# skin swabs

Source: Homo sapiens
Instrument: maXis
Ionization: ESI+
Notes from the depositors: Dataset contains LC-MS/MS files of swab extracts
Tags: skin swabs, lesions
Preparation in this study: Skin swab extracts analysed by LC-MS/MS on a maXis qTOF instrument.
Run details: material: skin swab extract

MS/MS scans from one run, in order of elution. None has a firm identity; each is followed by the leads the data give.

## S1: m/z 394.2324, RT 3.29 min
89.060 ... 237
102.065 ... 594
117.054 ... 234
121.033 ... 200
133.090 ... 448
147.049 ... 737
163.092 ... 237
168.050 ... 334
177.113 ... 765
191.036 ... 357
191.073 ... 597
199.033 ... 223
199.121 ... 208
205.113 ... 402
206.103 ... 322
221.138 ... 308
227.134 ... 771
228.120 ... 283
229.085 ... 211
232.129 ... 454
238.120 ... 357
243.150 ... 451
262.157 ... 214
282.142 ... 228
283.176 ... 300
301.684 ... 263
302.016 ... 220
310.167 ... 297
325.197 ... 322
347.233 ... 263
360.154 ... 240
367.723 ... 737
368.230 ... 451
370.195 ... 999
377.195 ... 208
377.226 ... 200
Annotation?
Small ions: 117.054 C5H9O3+, 89.060 C4H9O2+. Often a marker: 89.060 (polyethylene glycol unit); isomers are possible.

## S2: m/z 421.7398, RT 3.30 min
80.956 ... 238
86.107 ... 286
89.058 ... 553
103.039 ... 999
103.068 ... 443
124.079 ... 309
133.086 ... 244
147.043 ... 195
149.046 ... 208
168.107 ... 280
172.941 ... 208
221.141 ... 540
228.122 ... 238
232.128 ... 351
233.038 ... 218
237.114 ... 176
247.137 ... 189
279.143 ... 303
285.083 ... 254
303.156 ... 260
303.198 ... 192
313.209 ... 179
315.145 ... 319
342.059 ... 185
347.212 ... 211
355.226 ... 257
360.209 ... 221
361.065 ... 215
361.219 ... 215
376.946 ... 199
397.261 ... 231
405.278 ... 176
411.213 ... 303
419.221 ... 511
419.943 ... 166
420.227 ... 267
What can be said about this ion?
Small ions: 103.039 C4H7O3+, 89.058 C4H9O2+. Often a marker: 89.058 (polyethylene glycol unit); isomers are possible.

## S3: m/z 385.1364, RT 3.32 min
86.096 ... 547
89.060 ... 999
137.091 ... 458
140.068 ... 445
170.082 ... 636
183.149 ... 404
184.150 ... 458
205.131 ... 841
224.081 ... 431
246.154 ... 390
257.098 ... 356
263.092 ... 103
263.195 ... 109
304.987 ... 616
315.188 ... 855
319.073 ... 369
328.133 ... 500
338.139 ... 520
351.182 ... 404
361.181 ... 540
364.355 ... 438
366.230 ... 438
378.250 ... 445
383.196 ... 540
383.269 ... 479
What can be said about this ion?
Small ions: 89.060 C4H9O2+, 86.096 C5H12N+. Often a marker: 89.060 (polyethylene glycol unit), 86.096 (leucine or isoleucine immonium); isomers are possible.

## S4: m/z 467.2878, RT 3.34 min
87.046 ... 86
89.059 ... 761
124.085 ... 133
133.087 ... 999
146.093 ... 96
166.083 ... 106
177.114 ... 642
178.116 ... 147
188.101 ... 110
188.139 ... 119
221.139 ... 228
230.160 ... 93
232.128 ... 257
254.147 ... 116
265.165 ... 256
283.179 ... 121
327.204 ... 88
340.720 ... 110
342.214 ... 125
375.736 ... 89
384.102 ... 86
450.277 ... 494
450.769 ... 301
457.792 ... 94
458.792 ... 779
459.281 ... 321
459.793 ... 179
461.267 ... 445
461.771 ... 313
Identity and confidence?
Small ions: 89.059 C4H9O2+, 87.046 C4H7O2+. Often a marker: 89.059 (polyethylene glycol unit); isomers are possible.

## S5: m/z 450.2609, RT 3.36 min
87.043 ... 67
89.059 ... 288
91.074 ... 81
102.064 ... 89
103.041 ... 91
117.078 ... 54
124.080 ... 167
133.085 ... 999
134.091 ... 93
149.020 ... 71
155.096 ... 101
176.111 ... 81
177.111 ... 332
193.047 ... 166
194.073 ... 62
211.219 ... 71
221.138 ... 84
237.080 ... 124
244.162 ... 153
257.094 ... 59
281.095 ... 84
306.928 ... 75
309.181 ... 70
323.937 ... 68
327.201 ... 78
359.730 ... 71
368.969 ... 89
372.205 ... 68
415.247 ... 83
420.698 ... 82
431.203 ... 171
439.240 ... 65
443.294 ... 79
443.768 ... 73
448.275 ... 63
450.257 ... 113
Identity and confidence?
Small ions: 91.074 C4H11O2+, 89.059 C4H9O2+, 87.043 C4H7O2+. Often a marker: 89.059 (polyethylene glycol unit); isomers are possible.

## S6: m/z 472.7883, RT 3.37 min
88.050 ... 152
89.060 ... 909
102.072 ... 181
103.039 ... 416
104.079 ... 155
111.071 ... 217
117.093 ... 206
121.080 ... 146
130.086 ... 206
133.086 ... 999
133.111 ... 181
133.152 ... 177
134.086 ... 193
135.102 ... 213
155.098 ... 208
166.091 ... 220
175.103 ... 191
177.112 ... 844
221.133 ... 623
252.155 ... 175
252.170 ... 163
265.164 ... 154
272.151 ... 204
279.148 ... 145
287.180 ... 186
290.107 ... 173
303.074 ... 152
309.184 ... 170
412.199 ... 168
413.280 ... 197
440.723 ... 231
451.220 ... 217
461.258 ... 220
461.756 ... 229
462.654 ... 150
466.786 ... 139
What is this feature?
Small ions: 117.093 C6H13O2+, 103.039 C4H7O3+, 89.060 C4H9O2+. Often a marker: 89.060 (polyethylene glycol unit); isomers are possible.

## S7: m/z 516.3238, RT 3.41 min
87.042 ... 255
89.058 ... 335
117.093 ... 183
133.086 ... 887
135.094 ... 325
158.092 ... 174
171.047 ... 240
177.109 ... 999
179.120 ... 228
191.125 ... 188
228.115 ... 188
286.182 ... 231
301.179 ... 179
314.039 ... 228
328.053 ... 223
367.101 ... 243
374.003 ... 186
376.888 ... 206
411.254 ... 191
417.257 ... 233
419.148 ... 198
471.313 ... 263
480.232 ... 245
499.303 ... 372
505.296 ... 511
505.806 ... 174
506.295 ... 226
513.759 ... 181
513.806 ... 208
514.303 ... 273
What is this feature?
Small ions: 89.058 C4H9O2+, 87.042 C4H7O2+. Often a marker: 89.058 (polyethylene glycol unit); isomers are possible.

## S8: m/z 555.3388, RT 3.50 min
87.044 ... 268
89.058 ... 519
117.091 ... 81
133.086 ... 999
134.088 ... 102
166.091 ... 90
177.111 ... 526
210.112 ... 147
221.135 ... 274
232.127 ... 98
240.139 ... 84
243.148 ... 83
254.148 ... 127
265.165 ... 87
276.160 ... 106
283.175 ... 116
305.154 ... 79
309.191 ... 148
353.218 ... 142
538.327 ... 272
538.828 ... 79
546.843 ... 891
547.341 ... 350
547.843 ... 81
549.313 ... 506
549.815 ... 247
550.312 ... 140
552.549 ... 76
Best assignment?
Ion formula probably C26H51O12+. A better scan would help confirm this.

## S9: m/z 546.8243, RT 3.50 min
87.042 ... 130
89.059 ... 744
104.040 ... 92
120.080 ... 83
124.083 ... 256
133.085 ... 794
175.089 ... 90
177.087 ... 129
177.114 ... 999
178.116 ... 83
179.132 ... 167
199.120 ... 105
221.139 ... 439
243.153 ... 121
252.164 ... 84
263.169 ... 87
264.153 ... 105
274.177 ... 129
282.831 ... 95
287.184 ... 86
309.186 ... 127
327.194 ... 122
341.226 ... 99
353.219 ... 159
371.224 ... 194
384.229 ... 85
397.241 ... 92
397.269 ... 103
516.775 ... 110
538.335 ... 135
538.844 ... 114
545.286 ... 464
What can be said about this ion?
Small ions: 89.059 C4H9O2+, 87.042 C4H7O2+. Often a marker: 89.059 (polyethylene glycol unit); isomers are possible.

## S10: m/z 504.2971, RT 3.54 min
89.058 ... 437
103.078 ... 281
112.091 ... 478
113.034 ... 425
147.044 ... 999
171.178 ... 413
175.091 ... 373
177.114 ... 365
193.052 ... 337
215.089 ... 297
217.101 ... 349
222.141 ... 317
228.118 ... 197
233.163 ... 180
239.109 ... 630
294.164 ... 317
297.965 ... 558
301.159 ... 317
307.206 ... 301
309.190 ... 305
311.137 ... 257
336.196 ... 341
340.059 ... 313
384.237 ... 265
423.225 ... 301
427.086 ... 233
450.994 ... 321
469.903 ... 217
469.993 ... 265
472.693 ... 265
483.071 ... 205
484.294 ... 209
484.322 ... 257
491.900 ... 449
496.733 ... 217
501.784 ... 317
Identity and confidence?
Mass differences fit HF to 484.294. Small ions: 89.058 C4H9O2+. Often a marker: 89.058 (polyethylene glycol unit); isomers are possible.

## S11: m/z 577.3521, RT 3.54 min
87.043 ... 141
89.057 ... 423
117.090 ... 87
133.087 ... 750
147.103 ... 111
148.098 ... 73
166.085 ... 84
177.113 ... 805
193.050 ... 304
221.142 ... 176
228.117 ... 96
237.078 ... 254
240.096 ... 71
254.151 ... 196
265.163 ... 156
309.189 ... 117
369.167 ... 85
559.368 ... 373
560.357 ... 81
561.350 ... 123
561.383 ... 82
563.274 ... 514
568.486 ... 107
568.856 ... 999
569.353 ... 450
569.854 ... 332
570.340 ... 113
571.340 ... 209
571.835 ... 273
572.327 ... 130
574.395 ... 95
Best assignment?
Ion formula probably C24H53N2O13+. Another ion of the same compound would help confirm this.

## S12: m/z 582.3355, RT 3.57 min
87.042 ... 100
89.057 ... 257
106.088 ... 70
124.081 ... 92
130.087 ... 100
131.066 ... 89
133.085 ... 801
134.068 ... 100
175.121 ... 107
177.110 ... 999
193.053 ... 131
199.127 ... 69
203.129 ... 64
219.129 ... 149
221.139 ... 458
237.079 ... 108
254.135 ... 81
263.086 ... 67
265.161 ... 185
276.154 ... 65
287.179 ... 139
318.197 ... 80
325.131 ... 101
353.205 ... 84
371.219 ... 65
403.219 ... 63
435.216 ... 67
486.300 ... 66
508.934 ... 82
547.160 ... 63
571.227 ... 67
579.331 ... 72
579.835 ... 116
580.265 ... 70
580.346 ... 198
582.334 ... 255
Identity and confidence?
Small ions: 106.088 C4H12NO2+, 87.042 C4H7O2+.

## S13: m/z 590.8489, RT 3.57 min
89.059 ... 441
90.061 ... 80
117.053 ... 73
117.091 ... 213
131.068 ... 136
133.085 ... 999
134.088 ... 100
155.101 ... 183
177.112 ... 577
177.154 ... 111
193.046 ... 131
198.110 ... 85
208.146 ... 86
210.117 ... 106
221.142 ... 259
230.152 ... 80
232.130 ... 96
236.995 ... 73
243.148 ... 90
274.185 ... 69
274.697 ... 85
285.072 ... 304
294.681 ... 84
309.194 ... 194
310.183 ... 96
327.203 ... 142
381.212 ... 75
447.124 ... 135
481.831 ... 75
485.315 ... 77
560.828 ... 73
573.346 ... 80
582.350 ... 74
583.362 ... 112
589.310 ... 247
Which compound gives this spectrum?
Small ions: 117.053 C5H9O3+, 89.059 C4H9O2+. Often a marker: 89.059 (polyethylene glycol unit); isomers are possible.

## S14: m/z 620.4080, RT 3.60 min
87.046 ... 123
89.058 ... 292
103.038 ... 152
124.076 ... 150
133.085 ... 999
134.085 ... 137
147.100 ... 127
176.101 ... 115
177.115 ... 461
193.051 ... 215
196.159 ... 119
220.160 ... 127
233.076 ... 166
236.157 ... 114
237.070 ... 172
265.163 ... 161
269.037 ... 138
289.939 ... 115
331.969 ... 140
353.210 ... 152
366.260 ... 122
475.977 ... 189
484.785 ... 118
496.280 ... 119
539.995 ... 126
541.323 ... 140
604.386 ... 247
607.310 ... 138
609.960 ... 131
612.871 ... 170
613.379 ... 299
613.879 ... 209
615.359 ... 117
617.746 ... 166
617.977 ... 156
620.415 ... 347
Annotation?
Small ions: 103.038 C4H7O3+, 89.058 C4H9O2+. Often a marker: 89.058 (polyethylene glycol unit); isomers are possible.

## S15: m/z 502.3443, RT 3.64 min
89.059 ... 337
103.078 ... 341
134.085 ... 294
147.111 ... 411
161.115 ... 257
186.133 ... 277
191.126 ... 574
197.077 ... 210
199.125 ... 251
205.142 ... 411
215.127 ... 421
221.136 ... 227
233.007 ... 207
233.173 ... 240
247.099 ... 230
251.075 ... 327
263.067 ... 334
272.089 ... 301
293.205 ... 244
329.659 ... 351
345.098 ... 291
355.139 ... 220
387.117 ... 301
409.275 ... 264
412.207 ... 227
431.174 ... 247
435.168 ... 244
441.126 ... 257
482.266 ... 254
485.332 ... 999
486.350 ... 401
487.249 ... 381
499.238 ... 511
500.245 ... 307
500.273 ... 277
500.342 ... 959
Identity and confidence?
Small ions: 147.111 C6H15N2O2+, 89.059 C4H9O2+. Often a marker: 89.059 (polyethylene glycol unit); isomers are possible.

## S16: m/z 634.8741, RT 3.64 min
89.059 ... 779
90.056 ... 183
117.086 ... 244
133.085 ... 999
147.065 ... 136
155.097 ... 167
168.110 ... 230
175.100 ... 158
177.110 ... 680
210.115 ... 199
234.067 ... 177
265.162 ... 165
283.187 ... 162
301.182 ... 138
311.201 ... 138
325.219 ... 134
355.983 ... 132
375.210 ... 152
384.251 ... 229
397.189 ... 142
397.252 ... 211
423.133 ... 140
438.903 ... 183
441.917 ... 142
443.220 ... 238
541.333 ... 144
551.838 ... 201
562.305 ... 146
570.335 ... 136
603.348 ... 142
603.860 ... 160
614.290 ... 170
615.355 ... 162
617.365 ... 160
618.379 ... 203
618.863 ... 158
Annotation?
Small ions: 90.056 C3H8NO2+, 89.059 C4H9O2+. Often a marker: 89.059 (polyethylene glycol unit); isomers are possible.
